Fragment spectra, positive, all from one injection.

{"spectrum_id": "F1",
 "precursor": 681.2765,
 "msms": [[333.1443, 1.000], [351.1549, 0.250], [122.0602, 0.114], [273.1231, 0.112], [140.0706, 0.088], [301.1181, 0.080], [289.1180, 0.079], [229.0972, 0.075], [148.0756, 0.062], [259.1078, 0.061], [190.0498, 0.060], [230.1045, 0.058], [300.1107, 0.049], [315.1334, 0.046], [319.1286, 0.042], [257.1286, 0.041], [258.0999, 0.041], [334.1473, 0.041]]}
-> Low-mass fragments fit 140.0706 C7H10NO2+, 122.0602 C7H8NO+. Formula candidates: C34H41N4O11+ (100% of fragment height). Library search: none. Collision energy 27.5.

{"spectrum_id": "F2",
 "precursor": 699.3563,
 "msms": [[699.3559, 1.000, "C33H56NaO14+ precursor"], [453.2097, 0.074, "C21H34NaO9+"], [85.0291, 0.041, "C4H5O2+"], [61.0293, 0.039, "C2H5O2+"], [487.2153, 0.037, "C21H36NaO11+"], [67.0551, 0.034, "C5H7+"], [81.0706, 0.034, "C6H9+"], [443.1899, 0.033], [93.0705, 0.032, "C7H9+"], [97.0289, 0.031, "C5H5O2+"], [655.3309, 0.028], [469.2047, 0.027, "C21H34NaO10+"], [73.0291, 0.025, "C3H5O2+"], [79.0549, 0.022, "C6H7+"], [91.0396, 0.022, "C3H7O3+"], [81.0342, 0.021, "C5H5O+"], [69.0344, 0.019, "C4H5O+"], [91.0549, 0.018, "C7H7+"]]}
-> Ion formula probably C33H56NaO14+. Collision energy 27.5.

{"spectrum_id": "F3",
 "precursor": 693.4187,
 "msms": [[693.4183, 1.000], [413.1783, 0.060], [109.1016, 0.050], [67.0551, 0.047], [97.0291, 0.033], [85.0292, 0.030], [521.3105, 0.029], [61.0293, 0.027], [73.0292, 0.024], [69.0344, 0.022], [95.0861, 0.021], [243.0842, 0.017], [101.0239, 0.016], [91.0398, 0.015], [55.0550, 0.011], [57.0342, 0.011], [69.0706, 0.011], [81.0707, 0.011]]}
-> Low-mass fragments fit 109.1016 C8H13+, 101.0239 C4H5O3+, 95.0861 C7H11+. Formula: undetermined. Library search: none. Collision energy 27.5.

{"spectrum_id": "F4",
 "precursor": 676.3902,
 "msms": [[461.2893, 1.000], [479.3001, 0.481, "C27H43O7+"], [81.0705, 0.397, "C6H9+"], [443.2790, 0.320], [67.0550, 0.243, "C5H7+"], [147.1168, 0.223, "C11H15+"], [105.0702, 0.202, "C8H9+"], [91.0547, 0.183, "C7H7+"], [79.0548, 0.173, "C6H7+"], [93.0704, 0.160, "C7H9+"], [119.0857, 0.154, "C9H11+"], [95.0860, 0.146, "C7H11+"], [267.1588, 0.129, "C15H23O4+"], [107.0858, 0.124, "C8H11+"], [55.0551, 0.103, "C4H7+"], [131.0855, 0.101, "C10H11+"], [121.1014, 0.096, "C9H13+"], [69.0706, 0.080, "C5H9+"]]}
-> C33H58NO13+; most likely C33H54O13 as [M+NH4]+. No structure assigned. Collision energy 27.5.

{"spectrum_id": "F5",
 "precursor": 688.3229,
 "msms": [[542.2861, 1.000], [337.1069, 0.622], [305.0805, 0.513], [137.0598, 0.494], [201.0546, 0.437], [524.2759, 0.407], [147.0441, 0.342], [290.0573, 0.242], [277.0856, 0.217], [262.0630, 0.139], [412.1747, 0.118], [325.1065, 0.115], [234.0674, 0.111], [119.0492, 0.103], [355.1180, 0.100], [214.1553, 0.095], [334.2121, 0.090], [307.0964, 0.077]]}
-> Low-mass fragments fit 137.0598 C8H9O2+. Formula candidates: C38H46N3O9+ (97% of fragment height). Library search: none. Collision energy 27.5.

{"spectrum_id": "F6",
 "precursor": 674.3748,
 "msms": [[477.2840, 1.000, "C27H41O7+"], [459.2739, 0.947], [81.0707, 0.236, "C6H9+"], [67.0552, 0.196, "C5H7+"], [93.0705, 0.195, "C7H9+"], [91.0548, 0.186, "C7H7+"], [95.0863, 0.172, "C7H11+"], [385.2382, 0.166], [79.0548, 0.157, "C6H7+"], [105.0704, 0.155, "C8H9+"], [107.0859, 0.153, "C8H11+"], [133.1019, 0.140, "C10H13+"], [109.1015, 0.117, "C8H13+"], [95.0499, 0.104, "C6H7O+"], [121.1013, 0.103, "C9H13+"], [117.0697, 0.099, "C9H9+"], [131.0860, 0.092, "C10H11+"], [69.0707, 0.091, "C5H9+"]]}
-> C33H56NO13+; most likely C33H52O13 as [M+NH4]+. No structure assigned. Collision energy 27.5.

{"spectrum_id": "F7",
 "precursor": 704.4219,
 "msms": [[475.3056, 1.000], [81.0705, 0.424, "C6H9+"], [67.0551, 0.335, "C5H7+"], [93.0705, 0.288, "C7H9+"], [79.0549, 0.277, "C6H7+"], [91.0548, 0.224, "C7H7+"], [449.2898, 0.221, "C26H41O6+"], [507.3321, 0.180, "C29H47O7+"], [105.0702, 0.168, "C8H9+"], [95.0860, 0.108, "C7H11+"], [107.0861, 0.106, "C8H11+"], [133.1015, 0.102, "C10H13+"], [147.1168, 0.102, "C11H15+"], [281.1732, 0.095], [119.0859, 0.090, "C9H11+"], [95.0496, 0.082, "C6H7O+"], [171.1170, 0.081, "C13H15+"], [71.0499, 0.080, "C4H7O+"]]}
-> Ion formula C35H62NO13+; adduct and structure open. Collision energy 27.5.

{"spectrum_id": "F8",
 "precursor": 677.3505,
 "msms": [[677.3502, 1.000, "C34H54NaO12+ precursor"], [81.0706, 0.245, "C6H9+"], [261.2213, 0.232, "C18H29O+"], [67.0550, 0.213, "C5H7+"], [95.0861, 0.173, "C7H11+"], [93.0704, 0.161, "C7H9+"], [79.0549, 0.128, "C6H7+"], [107.0859, 0.105, "C8H11+"], [121.1014, 0.090, "C9H13+"], [353.2683, 0.090, "C21H37O4+"], [243.2111, 0.085, "C18H27+"], [109.1015, 0.075, "C8H13+"], [85.0290, 0.073, "C4H5O2+"], [91.0546, 0.072, "C7H7+"], [149.1325, 0.071, "C11H17+"], [61.0292, 0.069, "C2H5O2+"], [105.0704, 0.065, "C8H9+"], [335.2575, 0.062, "C21H35O3+"]]}
-> Ion formula probably C34H54NaO12+. Collision energy 27.5.

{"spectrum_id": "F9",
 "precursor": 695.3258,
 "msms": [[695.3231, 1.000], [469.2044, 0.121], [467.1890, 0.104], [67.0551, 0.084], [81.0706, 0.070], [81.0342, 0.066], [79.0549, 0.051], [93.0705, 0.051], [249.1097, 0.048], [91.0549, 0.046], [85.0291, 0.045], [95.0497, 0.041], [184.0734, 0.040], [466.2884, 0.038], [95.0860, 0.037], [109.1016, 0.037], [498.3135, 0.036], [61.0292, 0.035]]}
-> Low-mass fragments fit 109.1016 C8H13+, 95.0860 C7H11+, 95.0497 C6H7O+. Formula: undetermined. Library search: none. Collision energy 27.5.

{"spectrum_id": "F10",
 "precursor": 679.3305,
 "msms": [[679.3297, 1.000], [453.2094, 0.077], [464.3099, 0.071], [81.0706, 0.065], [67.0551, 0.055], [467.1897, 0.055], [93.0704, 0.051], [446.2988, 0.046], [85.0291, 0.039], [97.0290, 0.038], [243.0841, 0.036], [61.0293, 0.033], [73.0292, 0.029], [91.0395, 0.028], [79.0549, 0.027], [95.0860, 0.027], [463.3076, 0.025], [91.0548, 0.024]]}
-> Low-mass fragments fit 97.0290 C5H5O2+, 95.0860 C7H11+, 93.0704 C7H9+, 91.0548 C7H7+, 91.0395 C3H7O3+. Formula: undetermined. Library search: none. Collision energy 27.5.

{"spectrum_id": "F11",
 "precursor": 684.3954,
 "msms": [[487.3053, 1.000, "C29H43O6+"], [281.1746, 0.556, "C16H25O4+"], [93.0704, 0.416, "C7H9+"], [79.0549, 0.413, "C6H7+"], [91.0542, 0.279, "C7H7+"], [147.1166, 0.258, "C11H15+"], [105.0703, 0.236, "C8H9+"], [81.0706, 0.235, "C6H9+"], [67.0551, 0.222, "C5H7+"], [207.1380, 0.186, "C13H19O2+"], [171.1171, 0.177, "C13H15+"], [119.0858, 0.132, "C9H11+"], [95.0496, 0.130, "C6H7O+"], [95.0859, 0.127, "C7H11+"], [129.0701, 0.123, "C10H9+"], [107.0859, 0.103, "C8H11+"], [55.0552, 0.099, "C4H7+"], [81.0341, 0.078, "C5H5O+"]]}
-> C35H58NO12+; most likely C35H54O12 as [M+NH4]+. No structure assigned. Collision energy 27.5.

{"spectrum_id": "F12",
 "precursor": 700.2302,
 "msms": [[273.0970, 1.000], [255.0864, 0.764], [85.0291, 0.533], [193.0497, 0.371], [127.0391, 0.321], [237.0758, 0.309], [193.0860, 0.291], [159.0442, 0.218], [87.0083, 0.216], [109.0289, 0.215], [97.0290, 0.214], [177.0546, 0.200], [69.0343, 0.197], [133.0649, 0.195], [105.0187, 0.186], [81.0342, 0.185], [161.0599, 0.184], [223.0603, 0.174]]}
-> Low-mass fragments fit 127.0391 C6H7O3+, 109.0289 C6H5O2+, 105.0187 C3H5O4+, 97.0290 C5H5O2+. Formula: undetermined. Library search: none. Collision energy 27.5.

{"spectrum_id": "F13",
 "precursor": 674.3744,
 "msms": [[477.2844, 1.000, "C27H41O7+"], [459.2737, 0.957], [67.0550, 0.263, "C5H7+"], [81.0705, 0.221, "C6H9+"], [385.2367, 0.214], [93.0704, 0.201, "C7H9+"], [79.0549, 0.189, "C6H7+"], [91.0547, 0.170, "C7H7+"], [107.0859, 0.164, "C8H11+"], [133.1011, 0.134, "C10H13+"], [55.0551, 0.118, "C4H7+"], [105.0702, 0.112, "C8H9+"], [95.0495, 0.104, "C6H7O+"], [109.1015, 0.104, "C8H13+"], [367.2262, 0.103, "C24H31O3+"], [97.1016, 0.101, "C7H13+"], [131.0856, 0.098, "C10H11+"], [125.0961, 0.090, "C8H13O+"]]}
-> C33H56NO13+; most likely C33H52O13 as [M+NH4]+. No structure assigned. Collision energy 27.5.

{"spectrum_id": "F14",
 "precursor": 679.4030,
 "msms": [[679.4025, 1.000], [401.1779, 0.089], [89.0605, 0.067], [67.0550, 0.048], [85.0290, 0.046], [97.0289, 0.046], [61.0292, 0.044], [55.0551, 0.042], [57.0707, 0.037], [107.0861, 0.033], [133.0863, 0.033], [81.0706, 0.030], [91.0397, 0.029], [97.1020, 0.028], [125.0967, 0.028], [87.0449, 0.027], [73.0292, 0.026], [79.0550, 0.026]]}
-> Low-mass fragments fit 133.0863 C6H13O3+, 125.0967 C8H13O+, 107.0861 C8H11+, 97.0289 C5H5O2+, 85.0290 C4H5O2+. Formula: undetermined. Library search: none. Collision energy 27.5.

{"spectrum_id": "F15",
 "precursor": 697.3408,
 "msms": [[697.3405, 1.000, "C33H54NaO14+ precursor"], [469.2053, 0.109, "C21H34NaO10+"], [85.0291, 0.051, "C4H5O2+"], [81.0343, 0.036, "C5H5O+"], [91.0548, 0.036, "C7H7+"], [61.0293, 0.031, "C2H5O2+"], [81.0706, 0.030, "C6H9+"], [73.0292, 0.029, "C3H5O2+"], [97.0289, 0.028, "C5H5O2+"], [67.0550, 0.023, "C5H7+"], [251.1257, 0.023, "C12H20NaO4+"], [91.0396, 0.022, "C3H7O3+"], [79.0551, 0.021, "C6H7+"], [93.0703, 0.021, "C7H9+"], [243.0848, 0.021, "C9H16NaO6+"], [95.0498, 0.020, "C6H7O+"], [105.0703, 0.019, "C8H9+"], [69.0342, 0.018, "C4H5O+"]]}
-> A weak lead: MGDG 24:4;O4, C33H54O14, [M+Na]+. Collision energy 27.5.

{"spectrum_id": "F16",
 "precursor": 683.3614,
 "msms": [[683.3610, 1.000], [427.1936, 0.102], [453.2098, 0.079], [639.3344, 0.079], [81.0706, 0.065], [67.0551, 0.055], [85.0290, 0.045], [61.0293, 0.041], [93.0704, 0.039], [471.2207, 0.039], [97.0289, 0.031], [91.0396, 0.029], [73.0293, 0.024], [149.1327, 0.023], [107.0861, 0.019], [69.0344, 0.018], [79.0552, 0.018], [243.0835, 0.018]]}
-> Low-mass fragments fit 149.1327 C11H17+, 107.0861 C8H11+, 97.0289 C5H5O2+, 93.0704 C7H9+. Formula: undetermined. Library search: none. Collision energy 27.5.

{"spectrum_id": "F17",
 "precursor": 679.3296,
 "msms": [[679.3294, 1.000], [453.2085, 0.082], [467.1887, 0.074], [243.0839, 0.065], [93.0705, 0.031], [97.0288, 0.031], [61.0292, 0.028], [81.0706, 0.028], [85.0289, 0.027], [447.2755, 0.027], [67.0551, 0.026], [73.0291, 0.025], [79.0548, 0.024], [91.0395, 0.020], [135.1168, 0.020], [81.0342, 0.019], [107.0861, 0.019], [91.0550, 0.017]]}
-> Low-mass fragments fit 135.1168 C10H15+, 107.0861 C8H11+, 97.0288 C5H5O2+, 91.0395 C3H7O3+, 85.0289 C4H5O2+, 79.0548 C6H7+. Formula: undetermined. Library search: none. Collision energy 27.5.

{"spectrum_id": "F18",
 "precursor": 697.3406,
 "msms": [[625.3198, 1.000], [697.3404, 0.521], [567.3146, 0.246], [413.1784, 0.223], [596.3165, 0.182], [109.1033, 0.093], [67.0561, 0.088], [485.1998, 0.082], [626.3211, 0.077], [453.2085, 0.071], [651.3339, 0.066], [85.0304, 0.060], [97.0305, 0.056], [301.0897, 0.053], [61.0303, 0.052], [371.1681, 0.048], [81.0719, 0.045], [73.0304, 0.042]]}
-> Formula candidates: C33H54NaO14+ (68% of fragment height). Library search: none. Collision energy 27.5.

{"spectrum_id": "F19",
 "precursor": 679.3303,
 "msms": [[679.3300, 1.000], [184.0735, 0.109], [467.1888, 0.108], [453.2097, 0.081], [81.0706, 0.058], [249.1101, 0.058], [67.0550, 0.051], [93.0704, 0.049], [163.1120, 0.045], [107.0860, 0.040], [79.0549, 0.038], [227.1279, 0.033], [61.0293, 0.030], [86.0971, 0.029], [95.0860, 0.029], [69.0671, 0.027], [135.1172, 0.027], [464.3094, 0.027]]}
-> Low-mass fragments fit 163.1120 C11H15O+, 135.1172 C10H15+, 107.0860 C8H11+, 95.0860 C7H11+, 93.0704 C7H9+. Formula: undetermined. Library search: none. Collision energy 27.5.

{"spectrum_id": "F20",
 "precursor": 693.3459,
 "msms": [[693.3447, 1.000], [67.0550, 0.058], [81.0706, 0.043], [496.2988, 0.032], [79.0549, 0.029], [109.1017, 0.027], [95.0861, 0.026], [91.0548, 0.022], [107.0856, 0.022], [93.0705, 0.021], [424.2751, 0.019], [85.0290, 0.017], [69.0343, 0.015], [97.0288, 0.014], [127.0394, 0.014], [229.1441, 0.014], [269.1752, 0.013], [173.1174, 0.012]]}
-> Low-mass fragments fit 173.1174 C9H17O3+, 127.0394 C6H7O3+, 109.1017 C8H13+, 107.0856 C8H11+, 97.0288 C5H5O2+, 95.0861 C7H11+, 93.0705 C7H9+, 91.0548 C7H7+, 85.0290 C4H5O2+. Formula: undetermined. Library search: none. Collision energy 27.5.

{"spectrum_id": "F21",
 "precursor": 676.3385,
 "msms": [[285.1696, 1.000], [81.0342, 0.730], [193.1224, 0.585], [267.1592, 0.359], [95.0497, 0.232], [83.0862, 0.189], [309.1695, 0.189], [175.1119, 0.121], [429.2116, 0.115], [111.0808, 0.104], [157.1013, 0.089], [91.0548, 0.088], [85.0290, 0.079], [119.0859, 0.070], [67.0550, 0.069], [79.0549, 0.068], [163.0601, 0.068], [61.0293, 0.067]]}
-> Low-mass fragments fit 163.0601 C6H11O5+, 157.1013 C12H13+, 119.0859 C9H11+, 111.0808 C7H11O+, 95.0497 C6H7O+, 91.0548 C7H7+, 85.0290 C4H5O2+. Formula: undetermined. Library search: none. Collision energy 27.5.

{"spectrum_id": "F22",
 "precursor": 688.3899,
 "msms": [[491.3004, 1.000, "C28H43O7+"], [473.2894, 0.945], [281.1747, 0.671, "C16H25O4+"], [79.0549, 0.514, "C6H7+"], [93.0704, 0.462, "C7H9+"], [91.0547, 0.461, "C7H7+"], [81.0342, 0.427, "C5H5O+"], [81.0705, 0.372, "C6H9+"], [67.0550, 0.362, "C5H7+"], [105.0703, 0.304, "C8H9+"], [147.1169, 0.282, "C11H15+"], [95.0497, 0.278, "C6H7O+"], [193.1224, 0.264, "C12H17O2+"], [119.0858, 0.254, "C9H11+"], [267.1591, 0.250, "C15H23O4+"], [211.1327, 0.223, "C12H19O3+"], [95.0860, 0.208, "C7H11+"], [83.0862, 0.196, "C6H11+"]]}
-> C34H58NO13+; most likely C34H54O13 as [M+NH4]+. No structure assigned. Collision energy 27.5.

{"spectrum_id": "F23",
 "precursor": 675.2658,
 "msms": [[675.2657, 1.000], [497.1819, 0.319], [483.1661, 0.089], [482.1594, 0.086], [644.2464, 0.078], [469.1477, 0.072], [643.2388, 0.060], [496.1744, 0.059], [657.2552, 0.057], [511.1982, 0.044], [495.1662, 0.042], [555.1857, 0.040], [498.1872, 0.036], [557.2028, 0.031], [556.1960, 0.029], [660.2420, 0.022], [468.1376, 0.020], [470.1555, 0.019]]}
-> Mass differences fit H2O to 657.2552, CH4O to 643.2388. Formula candidates: C35H39N4O10+ (97% of fragment height). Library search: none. Collision energy 27.5.

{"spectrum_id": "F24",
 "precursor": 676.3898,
 "msms": [[461.2894, 1.000], [81.0705, 0.341, "C6H9+"], [479.3000, 0.254, "C27H43O7+"], [67.0550, 0.211, "C5H7+"], [91.0547, 0.184, "C7H7+"], [93.0704, 0.176, "C7H9+"], [105.0703, 0.172, "C8H9+"], [147.1169, 0.169, "C11H15+"], [79.0549, 0.159, "C6H7+"], [443.2792, 0.139], [95.0860, 0.138, "C7H11+"], [119.0857, 0.133, "C9H11+"], [107.0858, 0.106, "C8H11+"], [267.1589, 0.106, "C15H23O4+"], [131.0855, 0.093, "C10H11+"], [55.0551, 0.092, "C4H7+"], [133.1012, 0.090, "C10H13+"], [121.1013, 0.082, "C9H13+"]]}
-> C33H58NO13+; most likely C33H54O13 as [M+NH4]+. No structure assigned. Collision energy 27.5.

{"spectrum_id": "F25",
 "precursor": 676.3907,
 "msms": [[461.2899, 1.000], [479.3008, 0.472, "C27H43O7+"], [81.0706, 0.391, "C6H9+"], [67.0551, 0.255, "C5H7+"], [443.2796, 0.250], [147.1169, 0.222, "C11H15+"], [91.0549, 0.215, "C7H7+"], [105.0704, 0.213, "C8H9+"], [79.0549, 0.186, "C6H7+"], [93.0704, 0.181, "C7H9+"], [267.1591, 0.164, "C15H23O4+"], [119.0857, 0.155, "C9H11+"], [95.0860, 0.150, "C7H11+"], [107.0860, 0.133, "C8H11+"], [55.0551, 0.132, "C4H7+"], [131.0857, 0.104, "C10H11+"], [121.1015, 0.095, "C9H13+"], [69.0707, 0.088, "C5H9+"]]}
-> C33H58NO13+; most likely C33H54O13 as [M+NH4]+. No structure assigned. Collision energy 27.5.

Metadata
Source given for the study: Ardisia japonica
MS platform: Q Exactive
Data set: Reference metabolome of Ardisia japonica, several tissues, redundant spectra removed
